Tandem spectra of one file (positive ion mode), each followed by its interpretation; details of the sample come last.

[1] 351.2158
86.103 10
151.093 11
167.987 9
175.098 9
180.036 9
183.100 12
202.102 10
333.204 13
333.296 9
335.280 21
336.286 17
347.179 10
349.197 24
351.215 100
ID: Best ion formula, uncertain: C20H31O5+. This spectrum alone may not be enough to confirm it. Retention time: 9.8 min.

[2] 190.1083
87.043 37 C4H7O2+ loss of C4H9NO2
101.065 20
105.059 19
107.084 17
120.966 18
130.087 77 C6H12NO2+ loss of C2H4O2
148.097 13 C6H14NO3+ loss of C2H2O
149.932 17
173.104 20
174.097 8
190.108 100 C8H16NO4+ (precursor)
ID: Best ion formula, uncertain: C8H16NO4+. Retention time: 9.8 min.

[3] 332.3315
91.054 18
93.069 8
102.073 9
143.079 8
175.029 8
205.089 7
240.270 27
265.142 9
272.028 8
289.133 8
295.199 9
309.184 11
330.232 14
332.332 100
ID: Tentatively Benzyl-dimethyl-tetradecylammonium, CCCCCCCCCCCCCC[N+](C)(C)Cc1ccccc1 or a related isomer (C23H42N, [M]+). Retention time: 9.8 min.

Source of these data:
Listed for the study as a whole: Homo sapiens, environmental samples
Instrument: maXis
Preparation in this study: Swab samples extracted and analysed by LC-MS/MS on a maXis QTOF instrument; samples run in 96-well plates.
Material: house floor surface
Project: Amazon skin and environmental samples
Repository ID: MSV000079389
